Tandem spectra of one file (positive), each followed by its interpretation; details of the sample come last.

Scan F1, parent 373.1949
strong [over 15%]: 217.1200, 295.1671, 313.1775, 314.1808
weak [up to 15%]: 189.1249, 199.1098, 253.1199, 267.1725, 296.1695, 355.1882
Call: Tentative formulas, best first: C17H29N2O7+ (100% of fragment height). tR 560 s.

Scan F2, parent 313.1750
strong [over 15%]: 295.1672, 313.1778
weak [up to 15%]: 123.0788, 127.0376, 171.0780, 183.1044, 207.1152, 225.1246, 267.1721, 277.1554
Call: Precursor loses 2 H2O to 277.1554. Tentative formulas, best first: C15H25N2O5+ (90% of fragment height). The first would be C15H24N2O5 as [M+H]+. If C15H25N2O5+: peaks explained: 295.1672 C15H23N2O4+, 277.1554 C15H21N2O3+, 267.1721 C14H23N2O3+, 225.1246 C11H17N2O3+, 127.0376 C6H7O3+, 123.0788 C8H11O+. tR 570 s.

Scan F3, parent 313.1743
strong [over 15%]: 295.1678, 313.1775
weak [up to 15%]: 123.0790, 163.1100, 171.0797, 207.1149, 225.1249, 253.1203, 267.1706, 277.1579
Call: Precursor loses CH2O2 to 267.1706. Tentative formulas, best first: C15H25N2O5+ (73% of fragment height). The first would be C15H24N2O5 as [M+H]+. If C15H25N2O5+: assigned ions: 295.1678 C15H23N2O4+, 267.1706 C14H23N2O3+, 253.1203 C12H17N2O4+, 225.1249 C11H17N2O3+, 171.0797 C12H11O+, 163.1100 C11H15O+, 123.0790 C8H11O+. tR 575 s.

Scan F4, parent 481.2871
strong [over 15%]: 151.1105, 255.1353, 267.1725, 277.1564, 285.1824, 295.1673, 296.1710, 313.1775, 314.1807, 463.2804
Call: Tentative formulas, best first: C25H41N2O7+ (100% of fragment height). tR 562 s.

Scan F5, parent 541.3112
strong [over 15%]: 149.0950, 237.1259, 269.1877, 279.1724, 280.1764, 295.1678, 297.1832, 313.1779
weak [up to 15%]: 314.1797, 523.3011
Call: Precursor loses H2O to 523.3011. Tentative formulas, best first: C27H45N2O9+ (100% of fragment height). tR 575 s.

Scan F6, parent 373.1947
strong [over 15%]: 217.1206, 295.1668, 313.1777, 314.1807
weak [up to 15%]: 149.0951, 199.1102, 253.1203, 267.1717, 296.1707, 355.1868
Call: Tentative formulas, best first: C17H29N2O7+ (97% of fragment height). tR 585 s.

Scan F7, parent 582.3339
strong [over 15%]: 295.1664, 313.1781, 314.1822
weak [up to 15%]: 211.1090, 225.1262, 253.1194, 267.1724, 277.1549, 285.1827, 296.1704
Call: Tentative formulas, best first: C29H48N3O9+ (100% of fragment height). tR 571 s.

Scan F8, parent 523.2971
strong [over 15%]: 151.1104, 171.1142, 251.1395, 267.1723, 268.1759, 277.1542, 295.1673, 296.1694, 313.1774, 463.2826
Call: Tentative formulas, best first: C27H43N2O8+ (97% of fragment height). tR 568 s.

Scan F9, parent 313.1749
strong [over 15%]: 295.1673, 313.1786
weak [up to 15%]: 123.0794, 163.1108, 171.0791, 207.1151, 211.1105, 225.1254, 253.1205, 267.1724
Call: Tentative formulas, best first: C15H25N2O5+ (86% of fragment height). The first would be C15H24N2O5 as [M+H]+. If C15H25N2O5+: fragment formulas: 295.1673 C15H23N2O4+, 267.1724 C14H23N2O3+, 253.1205 C12H17N2O4+, 225.1254 C11H17N2O3+, 171.0791 C12H11O+, 163.1108 C11H15O+, 123.0794 C8H11O+. tR 586 s.

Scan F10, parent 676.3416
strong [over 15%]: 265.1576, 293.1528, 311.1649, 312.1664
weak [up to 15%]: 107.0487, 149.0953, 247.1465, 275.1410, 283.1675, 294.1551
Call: Tentative composition C39H50NO9+. This scan alone may not settle the call. tR 581 s.
Assigned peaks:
107.0487: C7H7O+
149.0953: C10H13O+
247.1465: C19H19+
265.1576: C19H21O+
275.1410: C20H19O+
283.1675: C19H23O2+
293.1528: C20H21O2+
311.1649: C20H23O3+

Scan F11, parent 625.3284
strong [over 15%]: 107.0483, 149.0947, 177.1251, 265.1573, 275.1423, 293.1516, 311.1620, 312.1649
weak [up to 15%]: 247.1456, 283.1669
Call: Tentative formulas, best first: C36H50O7P+ (100% of fragment height). tR 574 s.

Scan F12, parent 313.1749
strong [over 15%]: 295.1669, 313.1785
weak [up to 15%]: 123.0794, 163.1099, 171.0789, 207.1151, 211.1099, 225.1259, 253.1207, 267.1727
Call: Tentative formulas, best first: C13H30O6P+ (91% of fragment height); C18H26NaO3+ (95% of fragment height). tR 584 s.

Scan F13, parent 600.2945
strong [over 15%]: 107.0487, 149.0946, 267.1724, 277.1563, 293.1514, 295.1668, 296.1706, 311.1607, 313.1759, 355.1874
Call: Tentative composition C36H42NO7+. Another ion of the same compound would help confirm this. tR 590 s.
Assigned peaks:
107.0487: C7H7O+
149.0946: C10H13O+
267.1724: C19H23O+
277.1563: C20H21O+
293.1514: C20H21O2+
295.1668: C20H23O2+
311.1607: C20H23O3+
313.1759: C20H25O3+
355.1874: C22H27O4+

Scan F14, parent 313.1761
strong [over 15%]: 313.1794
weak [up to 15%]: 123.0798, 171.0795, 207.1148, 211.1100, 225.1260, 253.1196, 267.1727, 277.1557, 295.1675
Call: Tentative composition C20H25O3+. tR 560 s.
Assigned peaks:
123.0798: C8H11O+
171.0795: C12H11O+
207.1148: C16H15+
211.1100: C15H15O+
225.1260: C16H17O+ (C4H8O2 lost)
253.1196: C17H17O2+ (C3H8O lost)
267.1727: C19H23O+ (CH2O2 lost)
277.1557: C20H21O+ (2 H2O lost)
295.1675: C20H23O2+ (H2O lost)
313.1794: C20H25O3+ (precursor)

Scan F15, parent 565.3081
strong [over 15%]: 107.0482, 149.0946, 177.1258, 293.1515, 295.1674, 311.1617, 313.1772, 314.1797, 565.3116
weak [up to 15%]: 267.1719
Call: Tentative formulas, best first: C34H46O5P+ (100% of fragment height). tR 574 s.

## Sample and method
Species: Euphorbia lathyris
Acquired on: Maxis II q-TOF
Preparation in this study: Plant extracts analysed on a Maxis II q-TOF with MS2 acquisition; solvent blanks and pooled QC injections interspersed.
Sample: material: stem
Title: Various plant parts
